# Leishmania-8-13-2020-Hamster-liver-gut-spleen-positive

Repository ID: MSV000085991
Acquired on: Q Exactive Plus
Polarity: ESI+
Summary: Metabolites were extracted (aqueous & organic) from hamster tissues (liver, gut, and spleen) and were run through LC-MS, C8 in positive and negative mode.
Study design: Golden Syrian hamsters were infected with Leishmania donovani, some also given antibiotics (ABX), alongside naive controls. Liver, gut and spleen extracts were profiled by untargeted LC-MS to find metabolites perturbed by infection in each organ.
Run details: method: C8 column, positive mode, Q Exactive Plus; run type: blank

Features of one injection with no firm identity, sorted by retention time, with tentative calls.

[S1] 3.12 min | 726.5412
- VERY STRONG [50-100%]: 57.0706 [C4H9+] 554.5650 572.5757 [C39H74NO+ loss of C2H3O6P] 585.5242 [C39H69O3+ loss of C2H8NO4P]
- STRONG [15-50%]: 57.0342 [C3H5O+] 71.0861 [C5H11+] 85.1017 [C6H13+] 184.0735 [C5H15NO4P+] 316.2995 [C22H38N+] 334.3100 [C22H40NO+] 414.2762 528.5505 [C37H70N+ loss of C4H7O7P]
- MEDIUM [4-15%]: 67.0549 [C5H7+] 81.0705 [C6H9+] 86.0969 [C5H12N+] 125.0000 [C2H6O4P+] 290.2836 652.5416
Assignment: Tentative composition C41H77NO7P+.

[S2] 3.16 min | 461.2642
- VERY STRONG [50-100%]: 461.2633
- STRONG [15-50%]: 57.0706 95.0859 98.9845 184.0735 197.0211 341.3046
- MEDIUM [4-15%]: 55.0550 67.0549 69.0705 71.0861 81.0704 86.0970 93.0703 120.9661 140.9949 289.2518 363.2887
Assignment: Neutral losses: H3PO4 to 363.2887. By mass alone: 95.0859 C7H11+, 93.0703 C7H9+, 86.0970 C5H12N+, 81.0704 C6H9+, 71.0861 C5H11+, 69.0705 C5H9+, 67.0549 C5H7+, 57.0706 C4H9+, 55.0550 C4H7+. No confident formula. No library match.

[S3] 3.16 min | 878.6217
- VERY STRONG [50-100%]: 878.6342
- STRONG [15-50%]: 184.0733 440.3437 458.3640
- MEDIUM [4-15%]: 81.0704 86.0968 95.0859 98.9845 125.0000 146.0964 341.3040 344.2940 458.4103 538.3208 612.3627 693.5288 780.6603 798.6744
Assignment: By mass alone: 146.0964 C10H12N+, 95.0859 C7H11+, 86.0968 C5H12N+, 81.0704 C6H9+. No confident formula. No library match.

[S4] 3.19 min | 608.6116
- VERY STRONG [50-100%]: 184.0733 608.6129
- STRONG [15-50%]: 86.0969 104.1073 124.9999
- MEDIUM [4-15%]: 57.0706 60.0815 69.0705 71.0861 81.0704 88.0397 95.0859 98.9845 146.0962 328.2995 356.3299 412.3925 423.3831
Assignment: By mass alone: 146.0962 C10H12N+, 104.1073 C5H14NO+, 95.0859 C7H11+, 88.0397 C3H6NO2+, 86.0969 C5H12N+, 81.0704 C6H9+, 71.0861 C5H11+, 69.0705 C5H9+, 60.0815 C3H10N+, 57.0706 C4H9+. Often a marker: 104.1073 (choline); isomers are possible. No confident formula. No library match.

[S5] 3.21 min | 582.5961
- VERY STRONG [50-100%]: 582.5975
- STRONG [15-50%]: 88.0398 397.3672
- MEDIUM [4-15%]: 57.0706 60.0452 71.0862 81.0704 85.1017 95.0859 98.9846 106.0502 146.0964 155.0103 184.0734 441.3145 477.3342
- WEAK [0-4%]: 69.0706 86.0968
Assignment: By mass alone: 146.0964 C10H12N+, 106.0502 C3H8NO3+, 95.0859 C7H11+, 88.0398 C3H6NO2+, 86.0968 C5H12N+, 85.1017 C6H13+, 81.0704 C6H9+, 71.0862 C5H11+, 69.0706 C5H9+, 60.0452 C2H6NO+, 57.0706 C4H9+. No confident formula. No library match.

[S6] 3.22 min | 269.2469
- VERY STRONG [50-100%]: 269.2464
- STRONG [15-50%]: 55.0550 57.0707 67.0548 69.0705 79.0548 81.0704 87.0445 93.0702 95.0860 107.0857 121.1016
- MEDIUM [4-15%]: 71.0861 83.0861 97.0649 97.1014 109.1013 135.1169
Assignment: Candidate ion formulas, none certain: C17H33O2+, score 0.90. If C17H33O2+: fragments: 135.1169 C10H15+, 121.1016 C9H13+, 109.1013 C8H13+, 107.0857 C8H11+, 97.1014 C7H13+, 97.0649 C6H9O+, 95.0860 C7H11+, 93.0702 C7H9+, 87.0445 C4H7O2+, 83.0861 C6H11+, 81.0704 C6H9+, 79.0548 C6H7+, 71.0861 C5H11+, 69.0705 C5H9+, 67.0548 C5H7+, 57.0707 C4H9+, 55.0550 C4H7+. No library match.

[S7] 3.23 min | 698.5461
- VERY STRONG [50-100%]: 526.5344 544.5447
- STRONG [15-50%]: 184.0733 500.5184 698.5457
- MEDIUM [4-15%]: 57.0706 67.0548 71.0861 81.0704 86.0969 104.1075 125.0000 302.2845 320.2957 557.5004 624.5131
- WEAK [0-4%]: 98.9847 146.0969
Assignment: Candidate ion formulas, none certain: C40H77NO6P+, score 0.71. If C40H77NO6P+: assigned ions: 624.5131 C37H71NO4P+, 544.5447 C37H70NO+, 500.5184 C35H66N+, 320.2957 C21H38NO+, 302.2845 C21H36N+, 184.0733 C5H15NO4P+, 125.0000 C2H6O4P+, 104.1075 C5H14NO+, 86.0969 C5H12N+, 81.0704 C6H9+, 71.0861 C5H11+, 67.0548 C5H7+, 57.0706 C4H9+. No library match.

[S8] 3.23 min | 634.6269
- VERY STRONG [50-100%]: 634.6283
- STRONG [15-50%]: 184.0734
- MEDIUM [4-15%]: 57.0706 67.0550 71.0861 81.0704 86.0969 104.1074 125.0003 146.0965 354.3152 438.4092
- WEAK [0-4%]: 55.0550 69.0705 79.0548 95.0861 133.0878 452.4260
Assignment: By mass alone: 146.0965 C10H12N+, 104.1074 C5H14NO+, 95.0861 C7H11+, 86.0969 C5H12N+, 81.0704 C6H9+, 79.0548 C6H7+, 71.0861 C5H11+, 69.0705 C5H9+, 67.0550 C5H7+, 57.0706 C4H9+, 55.0550 C4H7+. Often a marker: 104.1074 (choline); isomers are possible. No confident formula. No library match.

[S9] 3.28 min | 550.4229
- VERY STRONG [50-100%]: 57.0706 [C4H9+] 62.0608 [C2H8NO+] 69.0705 [C5H9+] 98.9846 [H4O4P+] 184.0734 [C5H15NO4P+] 409.3692 [C26H49O3+ loss of C3H12NO3P]
- STRONG [15-50%]: 55.0550 [C4H7+] 58.0659 [C3H8N+] 67.0550 [C5H7+] 71.0861 [C5H11+] 81.0704 [C6H9+] 83.0860 [C6H11+] 86.0969 [C5H12N+] 95.0859 [C7H11+] 97.1016 [C7H13+] 109.1016 [C8H13+] 173.0208 [C3H10O6P+] 507.3802 [C27H56O6P+ loss of C2H5N]
Assignment: A weak lead: LPE O-24:1, C29H60NO6P, [M+H]+.

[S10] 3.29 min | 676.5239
- VERY STRONG [50-100%]: 57.0706 [C4H9+] 184.0733 [C5H15NO4P+] 535.5087 [C35H67O3+ loss of C2H8NO4P]
- STRONG [15-50%]: 55.0550 [C4H7+] 57.0343 [C3H5O+] 69.0705 [C5H9+] 71.0862 [C5H11+] 81.0704 [C6H9+] 83.0861 [C6H11+] 85.1016 [C6H13+] 86.0969 [C5H12N+] 125.0001 [C2H6O4P+]
- MEDIUM [4-15%]: 67.0550 [C5H7+] 79.0548 [C6H7+] 93.0705 [C7H9+] 95.0861 [C7H11+] 97.1016 [C7H13+] 98.9847 [H4O4P+]
Assignment: Tentative composition C37H75NO7P+. Class: Glycerophospholipids.

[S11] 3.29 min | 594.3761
- VERY STRONG [50-100%]: 104.1073 [C5H14NO+] 184.0734 [C5H15NO4P+]
- STRONG [15-50%]: 57.0707 [C4H9+] 86.0969 [C5H12N+] 124.9999 [C2H6O4P+] 264.2682 409.3683 [C26H49O3+ loss of C3H8NO6P]
- MEDIUM [4-15%]: 55.0549 [C4H7+] 60.0814 [C3H10N+] 67.0548 [C5H7+] 69.0704 [C5H9+] 71.0861 [C5H11+] 81.0705 [C6H9+] 88.0398 [C3H6NO2+] 95.0859 [C7H11+] 98.9845 [H4O4P+] 292.3000 [C20H38N+] 453.3940 [C28H53O4+ loss of CH4NO5P]
Assignment: A weak lead: PC 21:1;O, C29H56NO9P, [M+H]+.

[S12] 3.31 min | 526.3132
- VERY STRONG [50-100%]: 88.0397 [C3H6NO2+] 341.3043
- STRONG [15-50%]: 57.0706 [C4H9+] 71.0861 [C5H11+] 98.9845 [H4O4P+] 106.0502 [C3H8NO3+] 155.0103 [C3H8O5P+] 421.2705
- MEDIUM [4-15%]: 57.0342 [C3H5O+] 60.0451 [C2H6NO+] 67.0549 [C5H7+] 69.0705 [C5H9+] 81.0704 [C6H9+] 83.0860 [C6H11+] 85.1016 [C6H13+] 95.0859 [C7H11+] 330.3146 354.2997
Assignment: Composition C24H49NO9P+; not identified further. Class: Glycerophospholipids.

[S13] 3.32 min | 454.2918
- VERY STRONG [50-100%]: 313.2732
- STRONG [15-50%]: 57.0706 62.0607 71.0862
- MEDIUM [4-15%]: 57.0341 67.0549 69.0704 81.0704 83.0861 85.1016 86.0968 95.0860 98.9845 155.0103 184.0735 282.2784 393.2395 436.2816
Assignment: Composition C21H45NO7P+; not identified further.

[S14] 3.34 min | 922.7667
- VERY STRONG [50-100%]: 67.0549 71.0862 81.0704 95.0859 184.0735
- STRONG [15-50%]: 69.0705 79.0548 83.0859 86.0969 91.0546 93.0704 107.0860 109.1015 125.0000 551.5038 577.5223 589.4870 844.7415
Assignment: By mass alone: 109.1015 C8H13+, 107.0860 C8H11+, 95.0859 C7H11+, 93.0704 C7H9+, 91.0546 C7H7+, 86.0969 C5H12N+, 83.0859 C6H11+, 81.0704 C6H9+, 79.0548 C6H7+, 71.0862 C5H11+, 69.0705 C5H9+, 67.0549 C5H7+. Often a marker: 91.0546 (benzyl or tropylium); isomers are possible. No confident formula. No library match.

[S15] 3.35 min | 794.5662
- VERY STRONG [50-100%]: 374.3048
- STRONG [15-50%]: 358.3465 [C25H44N+] 794.5714 [C45H81NO8P+ precursor]
- MEDIUM [4-15%]: 67.0548 [C5H7+] 104.1073 [C5H14NO+] 125.0000 [C2H6O4P+] 146.0963 [C10H12N+] 184.0734 [C5H15NO4P+] 191.0939 356.2940 376.3573 [C25H46NO+] 402.3339 416.3510 454.2700 456.3235 [C25H47NO4P+] 528.3085 [C27H47NO7P+] 653.5485 696.5934 [C45H78NO4+ loss of H3PO4]
Assignment: Tentative composition C45H81NO8P+. Class: Glycerophospholipids. A better scan would help confirm this.

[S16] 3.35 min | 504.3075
- VERY STRONG [50-100%]: 67.0549 [C5H7+] 363.2885 461.2634
- STRONG [15-50%]: 55.0550 [C4H7+] 56.0501 57.0706 [C4H9+] 62.0607 69.0705 [C5H9+] 71.0862 [C5H11+] 79.0548 [C6H7+] 81.0705 [C6H9+] 83.0862 [C6H11+] 86.0969 93.0703 [C7H9+] 95.0861 [C7H11+] 184.0729 [C9H12O4+•] 341.3052 [C21H41O3+ loss of C4H6NO4P] 374.3042
Assignment: Tentative composition C25H47NO7P+. The call may need more than this one scan.

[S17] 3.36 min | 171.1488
- VERY STRONG [50-100%]: 72.0450 [C3H6NO+ loss of C6H13N] 89.0714 [C3H9N2O+ loss of C6H10] 171.1490 [C9H19N2O+ precursor]
- STRONG [15-50%]: 55.0550 [C4H7+ loss of C5H12N2O] 83.0860 [C6H11+ loss of C3H8N2O]
- MEDIUM [4-15%]: 93.0579 94.0610 100.1125 [C6H14N+ loss of C3H5NO] 107.0855 [C8H11+ loss of CH8N2O] 111.0805 [C7H11O+ loss of C2H8N2] 153.0907
- WEAK [0-4%]: 69.0703 [C5H9+ loss of C4H10N2O] 79.0546 92.0496 [C6H6N+ loss of C3H13NO] 93.0701 [C7H9+ loss of C2H10N2O] 97.0650 [C6H9O+ loss of C3H10N2] 125.0962 [C8H13O+ loss of CH6N2] 135.0808
Assignment: C9H19N2O+; most likely C9H18N2O as [M+H]+. No structure assigned.
Candidates for C9H18N2O [M+H]+, with the chance of each: 3-Cyclohexyl-1,1-dimethylurea, CN(C)C(=O)NC1CCCCC1, p=24%; something else, p=76%

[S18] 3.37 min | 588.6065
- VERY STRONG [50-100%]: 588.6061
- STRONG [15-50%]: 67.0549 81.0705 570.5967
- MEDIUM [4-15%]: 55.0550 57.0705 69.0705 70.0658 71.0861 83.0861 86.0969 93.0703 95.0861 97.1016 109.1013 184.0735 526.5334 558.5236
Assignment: Candidate ion formulas, none certain: C40H78NO+, score 0.83. If C40H78NO+: assigned ions: 570.5967 C40H76N+, 109.1013 C8H13+, 97.1016 C7H13+, 95.0861 C7H11+, 93.0703 C7H9+, 86.0969 C5H12N+, 83.0861 C6H11+, 81.0705 C6H9+, 71.0861 C5H11+, 70.0658 C4H8N+, 69.0705 C5H9+, 67.0549 C5H7+, 57.0705 C4H9+, 55.0550 C4H7+. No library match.

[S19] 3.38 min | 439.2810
- VERY STRONG [50-100%]: 98.9845 [H4O4P+] 155.0103 [C3H8O5P+] 341.3041
- STRONG [15-50%]: 57.0706 [C4H9+] 71.0862 [C5H11+] 81.0704 [C6H9+] 95.0859 [C7H11+]
- MEDIUM [4-15%]: 55.0550 [C4H7+] 57.0342 [C3H5O+] 67.0548 [C5H7+] 69.0705 [C5H9+] 71.0498 [C4H7O+] 83.0861 [C6H11+] 85.1016 [C6H13+] 97.1015 [C7H13+] 109.1014 [C8H13+] 267.2674 421.2713 [C21H42O6P+ loss of H2O]
Assignment: A weak lead: LPA 18:0, C21H43O7P, [M+H]+.

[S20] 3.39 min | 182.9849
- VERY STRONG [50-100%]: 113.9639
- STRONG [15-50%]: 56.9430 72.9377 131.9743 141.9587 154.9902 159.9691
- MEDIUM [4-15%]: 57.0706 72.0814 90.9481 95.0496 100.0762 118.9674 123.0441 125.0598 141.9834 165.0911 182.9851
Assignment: Neutral losses: CO to 154.9902. No confident formula. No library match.

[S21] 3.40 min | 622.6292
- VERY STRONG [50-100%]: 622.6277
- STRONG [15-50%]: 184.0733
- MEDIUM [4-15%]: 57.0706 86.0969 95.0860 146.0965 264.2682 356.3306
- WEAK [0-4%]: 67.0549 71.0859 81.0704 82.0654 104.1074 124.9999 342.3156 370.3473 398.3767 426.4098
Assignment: By mass alone: 146.0965 C10H12N+, 104.1074 C5H14NO+, 95.0860 C7H11+, 86.0969 C5H12N+, 82.0654 C5H8N+, 81.0704 C6H9+, 71.0859 C5H11+, 67.0549 C5H7+, 57.0706 C4H9+. Often a marker: 104.1074 (choline); isomers are possible. No confident formula. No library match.

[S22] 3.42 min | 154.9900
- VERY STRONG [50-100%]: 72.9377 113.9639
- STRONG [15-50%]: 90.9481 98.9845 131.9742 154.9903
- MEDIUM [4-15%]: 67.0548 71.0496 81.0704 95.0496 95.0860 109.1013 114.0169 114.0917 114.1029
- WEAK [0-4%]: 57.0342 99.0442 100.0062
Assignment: Reads as inorganic or metal-containing ion.

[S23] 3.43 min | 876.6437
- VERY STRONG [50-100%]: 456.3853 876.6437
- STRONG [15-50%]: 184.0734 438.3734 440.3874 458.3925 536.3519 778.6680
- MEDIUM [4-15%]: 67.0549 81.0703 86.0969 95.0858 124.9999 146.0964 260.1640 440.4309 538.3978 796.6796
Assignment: Neutral losses: HPO3 to 796.6796. By mass alone: 146.0964 C10H12N+, 95.0858 C7H11+, 86.0969 C5H12N+, 81.0703 C6H9+, 67.0549 C5H7+. No confident formula. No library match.

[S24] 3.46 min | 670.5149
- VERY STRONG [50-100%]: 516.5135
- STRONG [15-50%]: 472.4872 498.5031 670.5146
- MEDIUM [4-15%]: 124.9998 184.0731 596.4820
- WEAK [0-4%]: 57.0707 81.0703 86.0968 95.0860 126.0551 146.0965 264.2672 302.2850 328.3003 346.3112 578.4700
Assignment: Candidate ion formulas, none certain: C38H73NO6P+, score 0.68. If C38H73NO6P+: main product ions: 596.4820 C35H67NO4P+, 516.5135 C35H66NO+, 472.4872 C33H62N+, 184.0731 C5H15NO4P+, 124.9998 C2H6O4P+. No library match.

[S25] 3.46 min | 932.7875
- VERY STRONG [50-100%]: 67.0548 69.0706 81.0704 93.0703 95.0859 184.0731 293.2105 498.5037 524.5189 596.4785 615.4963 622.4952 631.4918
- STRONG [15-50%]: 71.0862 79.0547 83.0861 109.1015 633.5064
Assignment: By mass alone: 109.1015 C8H13+, 95.0859 C7H11+, 93.0703 C7H9+, 83.0861 C6H11+, 81.0704 C6H9+, 79.0547 C6H7+, 71.0862 C5H11+, 69.0706 C5H9+, 67.0548 C5H7+. No confident formula. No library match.
